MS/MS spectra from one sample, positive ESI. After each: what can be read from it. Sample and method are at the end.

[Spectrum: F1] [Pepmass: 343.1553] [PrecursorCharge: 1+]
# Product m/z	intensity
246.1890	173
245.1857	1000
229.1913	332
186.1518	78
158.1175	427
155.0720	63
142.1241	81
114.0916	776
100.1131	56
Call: Low-mass fragments fit 142.1241 C8H16NO+, 100.1131 C6H14N+. Formula: undetermined. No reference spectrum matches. It comes off at 32 s.

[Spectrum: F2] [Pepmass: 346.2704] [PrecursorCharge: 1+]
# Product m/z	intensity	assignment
346.2692	113
215.1789	101	C16H23+
158.1174	155	C8H16NO2+
146.1176	88	C7H16NO2+
115.0951	67
114.0916	1000	C6H12NO+
102.0918	171	C5H12NO+
Call: Ion formula probably C22H36NO2+. Confidence 0.74. It comes off at 33 s.

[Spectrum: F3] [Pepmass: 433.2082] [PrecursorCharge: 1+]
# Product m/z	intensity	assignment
433.2065	375	C20H33O10+ (precursor)
389.1870	79
217.1067	146	C10H17O5+
173.0808	225	C8H13O4+
158.1196	50
156.0739	101
155.0702	1000
129.0566	50
114.0930	152
111.0456	146	C6H7O2+
83.0505	79	C5H7O+
Call: Tentatively 1,4,7,14,17,20-hexaoxacyclohexacosane-8,13,21,26-tetrone, O=C1CCCCC(=O)OCCOCCOC(=O)CCCCC(=O)OCCOCCO1 (C20H32O10, [M+H]+). Class: Carboxylic acids and derivatives. Confidence 0.66. It comes off at 34 s.
Structure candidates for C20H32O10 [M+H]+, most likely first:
- 0.66 1,4,7,14,17,20-hexaoxacyclohexacosane-8,13,21,26-tetrone, O=C1CCCCC(=O)OCCOCCOC(=O)CCCCC(=O)OCCOCCO1
- 0.34 other

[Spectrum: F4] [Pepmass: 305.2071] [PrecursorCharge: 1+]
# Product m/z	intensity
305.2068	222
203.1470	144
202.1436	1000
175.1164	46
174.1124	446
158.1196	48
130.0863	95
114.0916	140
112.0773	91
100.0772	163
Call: Ranked ion formulas (unconfirmed): C14H29N2O5+, score 0.64. Top candidate: [M+H]+ of C14H28N2O5. If C14H29N2O5+: fragments: 202.1436 C10H20NO3+, 174.1124 C8H16NO3+, 130.0863 C6H12NO2+, 114.0916 C6H12NO+, 112.0773 C6H10NO+, 100.0772 C5H10NO+. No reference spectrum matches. It comes off at 35 s.

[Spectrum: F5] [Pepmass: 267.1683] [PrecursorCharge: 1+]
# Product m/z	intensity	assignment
267.1677	1000	C12H24N2NaO3+ (precursor)
249.1025	11
249.0149	7
221.1326	9
193.0979	23
192.0780	8
182.0833	11
176.0839	12
156.1761	10	C10H22N+
154.1601	12	C10H20N+
154.1246	34	C9H16NO+
149.0716	9
138.0912	106	C8H12NO+
134.9859	9
132.1033	11	C6H14NO2+
120.0823	44	C8H10N+
114.0930	112	C6H12NO+
112.0769	12	C6H10NO+
110.0979	31	C7H12N+
110.0725	16
103.0765	7	C5H11O2+
102.0926	9	C5H12NO+
100.0767	13	C5H10NO+
94.0665	69	C6H8N+
89.0603	8
87.0452	14	C4H7O2+
Call: Ion formula probably C12H24N2NaO3+. Confidence 0.67. It comes off at 35 s.

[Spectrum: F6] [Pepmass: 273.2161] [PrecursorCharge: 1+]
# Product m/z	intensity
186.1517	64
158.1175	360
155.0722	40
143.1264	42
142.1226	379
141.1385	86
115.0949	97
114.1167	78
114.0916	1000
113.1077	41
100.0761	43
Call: Low-mass fragments fit 141.1385 C8H17N2+. Ranked ion formulas (unconfirmed): C14H29N2O3+, score 0.27. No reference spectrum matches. It comes off at 36 s.

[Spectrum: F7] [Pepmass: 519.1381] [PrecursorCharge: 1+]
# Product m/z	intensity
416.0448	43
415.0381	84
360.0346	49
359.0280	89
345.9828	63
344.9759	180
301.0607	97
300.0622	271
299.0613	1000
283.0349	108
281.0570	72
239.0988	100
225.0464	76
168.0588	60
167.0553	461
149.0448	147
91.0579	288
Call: Likely siloxane background ion. Confidence 0.95. It comes off at 37 s.

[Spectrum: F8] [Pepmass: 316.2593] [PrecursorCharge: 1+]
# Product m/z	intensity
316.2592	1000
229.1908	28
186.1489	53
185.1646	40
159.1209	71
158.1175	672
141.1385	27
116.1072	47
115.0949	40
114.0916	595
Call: Ranked ion formulas (unconfirmed): C16H34N3O3+, score 0.57. Top candidate: [M+H]+ of C16H33N3O3. If C16H34N3O3+: fragments: 229.1908 C12H25N2O2+, 186.1489 C10H20NO2+, 185.1646 C10H21N2O+, 158.1175 C8H16NO2+, 141.1385 C8H17N2+, 116.1072 C6H14NO+, 114.0916 C6H12NO+. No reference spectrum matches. It comes off at 37 s.

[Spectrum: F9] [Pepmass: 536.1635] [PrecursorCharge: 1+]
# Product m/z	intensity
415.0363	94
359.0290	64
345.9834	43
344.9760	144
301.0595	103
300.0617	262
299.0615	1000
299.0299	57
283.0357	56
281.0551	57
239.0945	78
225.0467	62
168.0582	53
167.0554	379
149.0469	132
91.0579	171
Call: Likely siloxane background ion. Confidence 0.95. It comes off at 38 s.

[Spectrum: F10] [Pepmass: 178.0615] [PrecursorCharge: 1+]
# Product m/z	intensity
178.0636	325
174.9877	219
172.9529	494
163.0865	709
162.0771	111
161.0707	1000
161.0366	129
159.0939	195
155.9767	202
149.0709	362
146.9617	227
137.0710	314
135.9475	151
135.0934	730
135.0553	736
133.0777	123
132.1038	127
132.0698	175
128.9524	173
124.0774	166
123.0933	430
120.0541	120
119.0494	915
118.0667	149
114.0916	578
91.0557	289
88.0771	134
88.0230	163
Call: Likely formula C8H7N3O2 ([M+H]+, ion C8H8N3O2+). It comes off at 38 s.

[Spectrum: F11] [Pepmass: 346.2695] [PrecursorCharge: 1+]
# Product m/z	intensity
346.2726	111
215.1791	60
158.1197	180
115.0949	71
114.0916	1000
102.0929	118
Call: Low-mass fragments fit 102.0929 C5H12NO+. Ranked ion formulas (unconfirmed): C17H36N3O4+, score 0.46. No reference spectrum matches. It comes off at 39 s.

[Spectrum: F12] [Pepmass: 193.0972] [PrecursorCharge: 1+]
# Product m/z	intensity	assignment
193.0971	301	C10H13N2O2+ (precursor)
178.0610	1000
177.1015	152
177.0660	97	C9H9N2O2+ (CH4 lost)
176.0901	50
175.0865	308	C10H11N2O+ (H2O lost)
161.0345	82
151.0964	41
149.0709	198	C8H9N2O+ (C2H4O lost)
135.0551	156	C7H7N2O+ (C3H6O lost)
135.0440	189	C8H7O2+ (C2H6N2 lost)
133.0859	237
107.0703	57
89.0602	753
Call: Likely formula C10H12N2O2 ([M+H]+, ion C10H13N2O2+). Confidence 0.84. It comes off at 39 s.

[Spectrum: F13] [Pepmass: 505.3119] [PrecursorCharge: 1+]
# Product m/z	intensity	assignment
505.3114	405	C24H45N2O9+ (precursor)
262.1410	41
261.1328	148	C12H21O6+
173.0834	97
159.1211	98
158.1175	1000	C8H16NO2+
155.0724	270
114.0916	390	C6H12NO+
Call: Ion formula probably C24H45N2O9+. Confidence 0.50. It comes off at 41 s.

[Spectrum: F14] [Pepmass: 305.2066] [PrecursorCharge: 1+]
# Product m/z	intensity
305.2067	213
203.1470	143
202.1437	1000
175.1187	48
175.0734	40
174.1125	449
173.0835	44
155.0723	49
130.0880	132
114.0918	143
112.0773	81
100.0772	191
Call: Low-mass fragments fit 130.0880 C6H12NO2+, 112.0773 C6H10NO+, 100.0772 C5H10NO+. Ranked ion formulas (unconfirmed): C14H29N2O5+, score 0.37. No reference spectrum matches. It comes off at 41 s.

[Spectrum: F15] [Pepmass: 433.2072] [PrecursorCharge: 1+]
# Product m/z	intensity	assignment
433.2069	375	C20H33O10+ (precursor)
389.1883	85
217.1073	155	C10H17O5+
173.0806	178	C8H13O4+
156.0733	92
155.0702	1000
127.0768	60	C7H11O2+
114.0925	50
111.0444	118	C6H7O2+
83.0507	54	C5H7O+
Call: Tentatively 1,4,7,14,17,20-hexaoxacyclohexacosane-8,13,21,26-tetrone, O=C1CCCCC(=O)OCCOCCOC(=O)CCCCC(=O)OCCOCCO1 (C20H32O10, [M+H]+). Class: Carboxylic acids and derivatives. Confidence 0.65. It comes off at 41 s.
Structure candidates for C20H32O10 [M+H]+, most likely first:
- 0.65 1,4,7,14,17,20-hexaoxacyclohexacosane-8,13,21,26-tetrone, O=C1CCCCC(=O)OCCOCCOC(=O)CCCCC(=O)OCCOCCO1
- 0.35 other

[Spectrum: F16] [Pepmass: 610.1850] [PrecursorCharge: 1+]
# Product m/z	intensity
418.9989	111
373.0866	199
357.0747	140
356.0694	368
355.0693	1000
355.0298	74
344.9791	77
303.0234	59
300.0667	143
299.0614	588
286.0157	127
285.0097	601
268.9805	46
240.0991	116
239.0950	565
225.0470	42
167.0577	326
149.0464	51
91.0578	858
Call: Likely siloxane background ion. Confidence 0.95. It comes off at 42 s.

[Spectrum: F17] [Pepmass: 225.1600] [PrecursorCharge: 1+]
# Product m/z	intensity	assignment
225.1596	1000	C12H21N2O2+ (precursor)
220.9066	66
209.1036	161
203.9413	47
195.1228	97
193.1003	47
192.0766	412
191.0839	41
181.0996	48
149.0709	307
140.1070	442	C8H14NO+ (C4H7NO lost)
140.0804	40
139.0753	611	C8H11O2+ (C4H10N2 lost)
138.0912	213	C8H12NO+ (C4H9NO lost)
133.0876	46
121.0764	82	C7H9N2+
115.0962	47
114.0916	878	C6H12NO+
103.0392	55
89.0602	72
87.0446	54	C4H7O2+
84.0821	49	C5H10N+
Call: Likely formula C12H20N2O2 ([M+H]+, ion C12H21N2O2+). Confidence 0.83. It comes off at 42 s.

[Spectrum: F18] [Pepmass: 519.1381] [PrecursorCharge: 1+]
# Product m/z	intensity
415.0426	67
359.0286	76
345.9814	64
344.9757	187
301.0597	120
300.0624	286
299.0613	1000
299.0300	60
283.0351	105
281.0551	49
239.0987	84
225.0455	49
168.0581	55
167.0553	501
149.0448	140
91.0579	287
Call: Likely siloxane background ion. Confidence 0.95. It comes off at 42 s.

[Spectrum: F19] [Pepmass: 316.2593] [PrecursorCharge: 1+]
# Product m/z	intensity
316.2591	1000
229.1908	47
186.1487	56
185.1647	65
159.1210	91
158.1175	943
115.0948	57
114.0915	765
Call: Ranked ion formulas (unconfirmed): C16H34N3O3+, score 0.56. Top candidate: [M+H]+ of C16H33N3O3. If C16H34N3O3+: peaks explained: 229.1908 C12H25N2O2+, 186.1487 C10H20NO2+, 185.1647 C10H21N2O+, 158.1175 C8H16NO2+, 114.0915 C6H12NO+. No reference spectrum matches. It comes off at 43 s.

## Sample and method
Source: Homo sapiens
MS platform: Q Exactive
Preparation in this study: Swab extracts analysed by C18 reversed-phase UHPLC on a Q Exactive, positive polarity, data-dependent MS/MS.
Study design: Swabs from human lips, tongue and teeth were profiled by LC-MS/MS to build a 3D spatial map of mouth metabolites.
Method: C18 RP-UHPLC, Q Exactive, positive mode
Material: mouth swab
Study: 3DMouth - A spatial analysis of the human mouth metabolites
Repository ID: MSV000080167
